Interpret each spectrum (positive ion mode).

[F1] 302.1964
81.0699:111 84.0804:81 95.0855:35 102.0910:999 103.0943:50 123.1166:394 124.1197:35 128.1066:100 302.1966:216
[M+H]+ of C15H27NO5; a weak lead is CC1(C)CC(OC(=O)CCC(=O)O)CC(C)(C)N1CCO or something close to it. RT 2.3 min.
Assigned peaks: 81.0699 C6H9+ | 84.0804 C5H10N+ | 102.0910 C5H12NO+ | 123.1166 C9H15+ | 128.1066 C7H14NO+ | 302.1966 precursor
Structure candidates for C15H27NO5 [M+H]+, most likely first: 0.38 CC1(C)CC(OC(=O)CCC(=O)O)CC(C)(C)N1CCO | 0.05 CC1(C)CC(O)CC(C)(C)N1CCOC(=O)CCC(=O)O | 0.04 CCON1C(C)(C)CC(OC(=O)CCC(=O)O)CC1(C)C | 0.03 CC(O)N1C(C)(C)CC(OC(=O)CCC(=O)O)CC1(C)C | 0.50 not listed

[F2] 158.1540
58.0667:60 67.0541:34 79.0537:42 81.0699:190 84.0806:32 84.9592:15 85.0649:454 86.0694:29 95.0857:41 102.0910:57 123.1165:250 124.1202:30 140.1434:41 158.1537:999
[M+H]+ of C9H19NO; best candidate, uncertain: 2,2,6,6-Tetramethyl-4-piperidinol, CC1(C)CC(O)CC(C)(C)N1. RT 0.4 min.
Assigned peaks: 67.0541 C5H7+ (C4H13NO lost) | 79.0537 C6H7+ (C3H13NO lost) | 81.0699 C6H9+ (C3H11NO lost) | 84.0806 C5H10N+ (C4H10O lost) | 85.0649 C5H9O+ (C4H11N lost) | 95.0857 C7H11+ (C2H9NO lost) | 102.0910 C5H12NO+ (C4H8 lost) | 123.1165 C9H15+ (H2O + NH3 lost) | 140.1434 C9H18N+ (H2O lost) | 158.1537 precursor
Structure candidates for C9H19NO [M+H]+, most likely first: 0.54 2,2,6,6-Tetramethyl-4-piperidinol, CC1(C)CC(O)CC(C)(C)N1 | 0.06 6-ethyl-2,2-dimethylpiperidin-4-ol, CCC1CC(O)CC(C)(C)N1 | 0.03 5-amino-1,3,3-trimethylcyclohexan-1-ol, CC1(C)CC(N)CC(C)(O)C1 | 0.37 not listed

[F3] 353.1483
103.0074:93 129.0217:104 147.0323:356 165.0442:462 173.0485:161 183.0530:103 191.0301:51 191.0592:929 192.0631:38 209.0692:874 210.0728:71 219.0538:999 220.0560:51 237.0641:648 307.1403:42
Probably not a sample metabolite as such: calcium adduct ion, CaC13H29O8+. RT 2.2 min.

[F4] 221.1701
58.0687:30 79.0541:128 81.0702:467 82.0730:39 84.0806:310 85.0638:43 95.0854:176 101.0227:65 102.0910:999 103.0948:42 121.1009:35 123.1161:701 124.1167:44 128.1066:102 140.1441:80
No confident formula. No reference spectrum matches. RT 3.1 min.

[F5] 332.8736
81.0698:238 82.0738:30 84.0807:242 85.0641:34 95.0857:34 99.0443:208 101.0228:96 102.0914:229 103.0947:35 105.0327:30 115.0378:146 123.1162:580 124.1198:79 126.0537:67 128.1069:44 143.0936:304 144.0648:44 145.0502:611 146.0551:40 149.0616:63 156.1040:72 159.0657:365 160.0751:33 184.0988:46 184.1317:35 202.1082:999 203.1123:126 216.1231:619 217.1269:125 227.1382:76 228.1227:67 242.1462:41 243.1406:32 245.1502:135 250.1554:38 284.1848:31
Low-mass fragments fit 123.1162 C9H15+, 102.0914 C5H12NO+, 101.0228 C4H5O3+, 99.0443 C5H7O2+, 84.0807 C5H10N+, 81.0698 C6H9+. No confident formula. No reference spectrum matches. RT 3.8 min.

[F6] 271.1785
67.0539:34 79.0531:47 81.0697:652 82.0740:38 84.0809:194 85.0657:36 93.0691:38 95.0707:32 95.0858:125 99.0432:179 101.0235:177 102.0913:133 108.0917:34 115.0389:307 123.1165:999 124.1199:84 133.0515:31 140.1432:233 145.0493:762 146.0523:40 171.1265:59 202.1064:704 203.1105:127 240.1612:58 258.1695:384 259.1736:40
Low-mass fragments fit 140.1432 C9H18N+, 123.1165 C9H15+, 95.0858 C7H11+, 84.0809 C5H10N+, 81.0697 C6H9+. No confident formula. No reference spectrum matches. RT 3.2 min.

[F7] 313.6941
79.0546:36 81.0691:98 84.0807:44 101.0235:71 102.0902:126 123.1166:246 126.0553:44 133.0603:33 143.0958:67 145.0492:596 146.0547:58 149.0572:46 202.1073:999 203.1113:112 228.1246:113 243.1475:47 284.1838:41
Low-mass fragments fit 101.0235 C4H5O3+, 81.0691 C6H9+. No confident formula. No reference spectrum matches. RT 3.7 min.

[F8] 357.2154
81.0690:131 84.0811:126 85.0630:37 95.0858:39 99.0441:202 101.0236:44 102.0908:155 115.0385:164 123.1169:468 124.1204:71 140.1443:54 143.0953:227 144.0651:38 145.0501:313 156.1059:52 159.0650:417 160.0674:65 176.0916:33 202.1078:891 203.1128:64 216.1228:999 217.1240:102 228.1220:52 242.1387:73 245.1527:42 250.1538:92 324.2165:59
Probably not a sample metabolite as such: magnesium adduct ion, MgC17H34N2O2Cl+. RT 3.8 min.

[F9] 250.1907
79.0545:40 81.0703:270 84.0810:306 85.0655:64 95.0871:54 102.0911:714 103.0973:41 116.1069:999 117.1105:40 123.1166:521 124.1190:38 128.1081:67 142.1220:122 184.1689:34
Tentative formulas, best first: C14H24N3O+ (score 0.70, explains 80%). If right, neutral C14H23N3O, [M+H]+. Under C14H24N3O+: assigned ions: 142.1220 C8H16NO+, 123.1166 C9H15+, 116.1069 C6H14NO+, 102.0911 C5H12NO+, 85.0655 C5H9O+, 84.0810 C5H10N+, 81.0703 C6H9+, 79.0545 C6H7+. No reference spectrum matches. RT 3.2 min.

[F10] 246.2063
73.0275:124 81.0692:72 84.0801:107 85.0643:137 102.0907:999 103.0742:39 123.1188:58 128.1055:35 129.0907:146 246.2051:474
[M+H]+ of C13H27NO3, probably CC1(C)CC(OCCO)CC(C)(C)N1CCO. RT 0.5 min.
Assigned peaks: 73.0275 C3H5O2+ | 81.0692 C6H9+ | 84.0801 C5H10N+ tetrahydropyridinium (piperidine type) | 85.0643 C5H9O+ | 102.0907 C5H12NO+ | 129.0907 C7H13O2+ | 246.2051 precursor
Structure candidates for C13H27NO3 [M+H]+, most likely first: 0.72 CC1(C)CC(OCCO)CC(C)(C)N1CCO | 0.03 1,3-bis(2-hydroxyethyl)-2,2,6,6-tetramethylpiperidin-4-ol, CC1(C)CC(O)C(CCO)C(C)(C)N1CCO | 0.25 not listed

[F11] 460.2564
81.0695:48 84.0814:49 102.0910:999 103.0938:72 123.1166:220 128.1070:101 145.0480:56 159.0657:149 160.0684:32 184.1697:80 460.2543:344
Low-mass fragments fit 128.1070 C7H14NO+, 123.1166 C9H15+. No confident formula. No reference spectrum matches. RT 3.8 min.

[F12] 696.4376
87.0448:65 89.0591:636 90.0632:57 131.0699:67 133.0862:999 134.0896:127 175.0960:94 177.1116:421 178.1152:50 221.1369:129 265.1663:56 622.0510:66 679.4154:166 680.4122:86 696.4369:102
[M+NH4]+ of C30H62O16, probably HO-PEG15-OH, OCCOCCOCCOCCOCCOCCOCCOCCOCCOCCOCCOCCOCCOCCOCCO. RT 3.9 min.
Assigned peaks: 87.0448 C4H7O2+ | 89.0591 C4H9O2+ (piece *CCOCCO) | 131.0699 C6H11O3+ | 133.0862 C6H13O3+ (piece *CCOCCOCCO) | 175.0960 C8H15O4+ | 177.1116 C8H17O4+ (piece *CCOCCOCCOCCO) | 696.4369 precursor
Structure candidates for C30H62O16 [M+NH4]+, most likely first: 0.75 HO-PEG15-OH, OCCOCCOCCOCCOCCOCCOCCOCCOCCOCCOCCOCCOCCOCCOCCO | 0.25 not listed

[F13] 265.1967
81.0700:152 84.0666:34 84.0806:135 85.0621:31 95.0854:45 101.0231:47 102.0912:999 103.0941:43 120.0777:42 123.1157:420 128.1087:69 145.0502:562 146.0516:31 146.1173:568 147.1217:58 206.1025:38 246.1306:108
Low-mass fragments fit 81.0700 C6H9+. No confident formula. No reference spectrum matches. RT 3.1 min.

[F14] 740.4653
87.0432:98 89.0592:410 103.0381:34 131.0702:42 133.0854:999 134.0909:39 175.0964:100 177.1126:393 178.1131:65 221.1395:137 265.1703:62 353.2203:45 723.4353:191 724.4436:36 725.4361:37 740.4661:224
[M+NH4]+ of C32H66O17; best candidate, uncertain: HO-PEG16-OH, OCCOCCOCCOCCOCCOCCOCCOCCOCCOCCOCCOCCOCCOCCOCCOCCO. RT 3.9 min.
Assigned peaks: 87.0432 C4H7O2+ | 89.0592 C4H9O2+ | 131.0702 C6H11O3+ | 133.0854 C6H13O3+ | 175.0964 C8H15O4+ | 177.1126 C8H17O4+ | 221.1395 C10H21O5+ | 723.4353 C32H67O17+ (NH3 lost) | 740.4661 precursor
Structure candidates for C32H66O17 [M+NH4]+, most likely first: 0.69 HO-PEG16-OH, OCCOCCOCCOCCOCCOCCOCCOCCOCCOCCOCCOCCOCCOCCOCCOCCO | 0.31 not listed

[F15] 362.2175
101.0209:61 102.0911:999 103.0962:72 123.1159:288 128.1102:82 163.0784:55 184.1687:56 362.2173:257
Low-mass fragments fit 123.1159 C9H15+. Tentative formulas, best first: C18H36NO2S2+ (score 0.28, explains 71%). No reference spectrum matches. RT 2.3 min.

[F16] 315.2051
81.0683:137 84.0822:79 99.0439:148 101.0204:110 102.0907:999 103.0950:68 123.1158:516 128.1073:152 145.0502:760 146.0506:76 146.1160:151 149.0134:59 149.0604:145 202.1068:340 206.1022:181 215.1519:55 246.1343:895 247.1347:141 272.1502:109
Low-mass fragments fit 128.1073 C7H14NO+, 123.1158 C9H15+. No confident formula. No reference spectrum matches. RT 3.3 min.

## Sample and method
MS platform: maXis
Run type: blank
Method: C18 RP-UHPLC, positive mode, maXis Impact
Data set: FOOD Project - Plate 1
Accession: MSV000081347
